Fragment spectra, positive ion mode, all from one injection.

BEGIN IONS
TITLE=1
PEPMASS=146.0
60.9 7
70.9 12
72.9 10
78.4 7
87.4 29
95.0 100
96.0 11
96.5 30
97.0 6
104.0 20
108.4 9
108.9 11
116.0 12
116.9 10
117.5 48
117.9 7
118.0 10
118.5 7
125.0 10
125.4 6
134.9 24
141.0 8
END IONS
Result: Reads as inorganic or metal-containing ion. This scan alone may not settle the call. RT 121 s.

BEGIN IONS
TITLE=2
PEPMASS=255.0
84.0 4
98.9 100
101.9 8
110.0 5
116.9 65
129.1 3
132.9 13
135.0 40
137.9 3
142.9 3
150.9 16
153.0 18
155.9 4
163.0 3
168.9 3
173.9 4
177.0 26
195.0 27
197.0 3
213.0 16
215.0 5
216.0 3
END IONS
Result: Reads as inorganic or metal-containing ion. This scan alone may not settle the call. RT 152 s.

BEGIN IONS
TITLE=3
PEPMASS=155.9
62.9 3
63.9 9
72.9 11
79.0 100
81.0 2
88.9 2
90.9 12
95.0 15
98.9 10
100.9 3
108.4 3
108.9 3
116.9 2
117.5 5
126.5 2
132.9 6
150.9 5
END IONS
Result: Reads as inorganic or metal-containing ion. This scan alone may not settle the call. RT 125 s.

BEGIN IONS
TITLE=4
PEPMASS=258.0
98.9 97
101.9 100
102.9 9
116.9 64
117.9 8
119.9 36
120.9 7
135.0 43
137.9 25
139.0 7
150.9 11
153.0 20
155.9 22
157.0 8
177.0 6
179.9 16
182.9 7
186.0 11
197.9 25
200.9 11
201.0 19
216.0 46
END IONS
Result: Reads as inorganic or metal-containing ion. This scan alone may not settle the call. RT 246 s.

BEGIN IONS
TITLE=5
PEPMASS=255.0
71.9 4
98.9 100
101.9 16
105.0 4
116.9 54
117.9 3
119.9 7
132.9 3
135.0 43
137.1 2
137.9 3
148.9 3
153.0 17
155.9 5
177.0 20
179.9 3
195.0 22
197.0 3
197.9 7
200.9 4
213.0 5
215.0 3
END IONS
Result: Reads as inorganic or metal-containing ion. This scan alone may not settle the call. RT 250 s.

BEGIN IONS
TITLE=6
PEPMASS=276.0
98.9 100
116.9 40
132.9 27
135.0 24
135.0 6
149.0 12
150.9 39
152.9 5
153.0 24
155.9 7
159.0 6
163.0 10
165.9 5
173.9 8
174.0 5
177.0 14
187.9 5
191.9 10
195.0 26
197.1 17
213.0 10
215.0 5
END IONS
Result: Reads as inorganic or metal-containing ion. This scan alone may not settle the call. RT 124 s.

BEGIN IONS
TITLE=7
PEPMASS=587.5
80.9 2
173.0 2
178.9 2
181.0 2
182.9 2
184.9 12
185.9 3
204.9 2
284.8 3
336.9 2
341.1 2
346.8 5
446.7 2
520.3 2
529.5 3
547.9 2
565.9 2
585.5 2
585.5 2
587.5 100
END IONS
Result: Reads as inorganic or metal-containing ion. This scan alone may not settle the call. RT 422 s.

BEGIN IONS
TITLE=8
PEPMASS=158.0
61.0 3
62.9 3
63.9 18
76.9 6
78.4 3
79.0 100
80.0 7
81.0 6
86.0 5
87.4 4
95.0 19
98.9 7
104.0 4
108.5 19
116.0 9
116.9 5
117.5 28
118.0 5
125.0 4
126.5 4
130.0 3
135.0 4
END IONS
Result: Reads as inorganic or metal-containing ion. This scan alone may not settle the call. RT 247 s.

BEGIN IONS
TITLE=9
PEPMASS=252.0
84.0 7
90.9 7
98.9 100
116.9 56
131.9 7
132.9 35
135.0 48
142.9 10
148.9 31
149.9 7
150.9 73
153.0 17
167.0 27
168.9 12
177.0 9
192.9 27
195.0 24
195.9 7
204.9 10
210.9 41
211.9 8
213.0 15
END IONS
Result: Reads as inorganic or metal-containing ion. This scan alone may not settle the call. RT 123 s.

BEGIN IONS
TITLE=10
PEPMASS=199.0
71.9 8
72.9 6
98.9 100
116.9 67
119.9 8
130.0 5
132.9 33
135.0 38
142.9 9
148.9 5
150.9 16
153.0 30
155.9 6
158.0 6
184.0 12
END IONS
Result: Reads as inorganic or metal-containing ion. This scan alone may not settle the call. RT 272 s.

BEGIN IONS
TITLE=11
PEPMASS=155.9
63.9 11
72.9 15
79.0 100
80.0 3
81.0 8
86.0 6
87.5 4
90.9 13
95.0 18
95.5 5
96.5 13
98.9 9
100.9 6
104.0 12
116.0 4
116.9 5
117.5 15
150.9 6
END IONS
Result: Reads as inorganic or metal-containing ion. This scan alone may not settle the call. RT 262 s.

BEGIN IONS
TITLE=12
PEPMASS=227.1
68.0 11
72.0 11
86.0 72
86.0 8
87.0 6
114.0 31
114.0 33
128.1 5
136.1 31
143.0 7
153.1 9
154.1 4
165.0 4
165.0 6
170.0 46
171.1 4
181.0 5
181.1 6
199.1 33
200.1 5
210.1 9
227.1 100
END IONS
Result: Tentative composition C9H15N4O3+. The call may need more than this one scan. RT 137 s.

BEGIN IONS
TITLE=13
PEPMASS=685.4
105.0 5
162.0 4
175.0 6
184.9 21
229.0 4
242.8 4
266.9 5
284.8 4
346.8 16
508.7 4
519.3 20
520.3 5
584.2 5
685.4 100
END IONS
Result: Composition C42H63NaO4P+; not identified further. This ion alone may not settle the call. RT 380 s.

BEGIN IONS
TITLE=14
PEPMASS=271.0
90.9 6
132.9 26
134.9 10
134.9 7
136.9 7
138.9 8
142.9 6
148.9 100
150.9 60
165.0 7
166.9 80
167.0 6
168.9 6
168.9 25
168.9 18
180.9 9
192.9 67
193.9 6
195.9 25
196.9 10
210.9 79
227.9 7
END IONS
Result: Reads as inorganic or metal-containing ion. This scan alone may not settle the call. RT 124 s.

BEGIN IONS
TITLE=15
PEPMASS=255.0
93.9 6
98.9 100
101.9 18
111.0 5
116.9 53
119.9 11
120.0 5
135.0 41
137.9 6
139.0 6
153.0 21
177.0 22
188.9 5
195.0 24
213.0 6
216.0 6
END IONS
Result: Reads as inorganic or metal-containing ion. This scan alone may not settle the call. RT 285 s.

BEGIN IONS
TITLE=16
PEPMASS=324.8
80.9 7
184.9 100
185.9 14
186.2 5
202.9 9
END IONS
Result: Reads as inorganic or metal-containing ion. This scan alone may not settle the call. RT 411 s.

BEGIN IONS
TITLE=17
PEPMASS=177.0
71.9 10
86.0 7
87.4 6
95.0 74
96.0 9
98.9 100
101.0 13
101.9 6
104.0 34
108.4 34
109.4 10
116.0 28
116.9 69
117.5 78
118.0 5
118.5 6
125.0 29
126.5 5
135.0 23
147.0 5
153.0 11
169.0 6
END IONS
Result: Reads as inorganic or metal-containing ion. This scan alone may not settle the call. RT 214 s.

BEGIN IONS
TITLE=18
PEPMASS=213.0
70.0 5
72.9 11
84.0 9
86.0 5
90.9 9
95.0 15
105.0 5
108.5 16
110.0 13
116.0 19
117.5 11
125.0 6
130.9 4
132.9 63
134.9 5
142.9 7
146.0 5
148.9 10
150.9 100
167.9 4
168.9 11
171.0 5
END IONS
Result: Reads as inorganic or metal-containing ion. This scan alone may not settle the call. RT 138 s.

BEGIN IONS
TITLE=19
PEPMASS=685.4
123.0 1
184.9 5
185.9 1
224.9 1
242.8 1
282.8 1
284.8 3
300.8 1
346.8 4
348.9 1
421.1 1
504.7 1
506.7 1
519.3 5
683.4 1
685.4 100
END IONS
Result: Composition C42H63NaO4P+; not identified further. This ion alone may not settle the call. RT 408 s.

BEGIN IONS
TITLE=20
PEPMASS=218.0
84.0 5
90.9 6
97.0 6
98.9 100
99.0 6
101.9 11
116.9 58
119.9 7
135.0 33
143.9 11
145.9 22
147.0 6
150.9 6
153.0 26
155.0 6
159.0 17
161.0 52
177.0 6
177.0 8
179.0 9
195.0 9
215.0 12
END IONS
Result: Reads as inorganic or metal-containing ion. This scan alone may not settle the call. RT 249 s.

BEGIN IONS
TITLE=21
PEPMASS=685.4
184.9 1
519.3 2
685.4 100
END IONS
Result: Tentative composition C42H63NaO4P+. This ion alone may not settle the call. RT 438 s.

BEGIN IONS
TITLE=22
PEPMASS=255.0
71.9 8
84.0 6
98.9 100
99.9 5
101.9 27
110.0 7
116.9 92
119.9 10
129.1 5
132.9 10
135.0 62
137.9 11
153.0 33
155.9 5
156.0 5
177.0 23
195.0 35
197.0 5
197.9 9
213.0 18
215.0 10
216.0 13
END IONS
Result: Reads as inorganic or metal-containing ion. This scan alone may not settle the call. RT 210 s.

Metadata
Organism: Bacteroides vulgatus
Acquired on: impact HD
This injection: treatment: coffee extract; medium: diluted BHI; setting: anaerobic; extract: 50% methanol-water; time: 48 h; strain: ATCC 8482
Dataset: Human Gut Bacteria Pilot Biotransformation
Keywords: Anaerobic bacteria, human gut microbiome
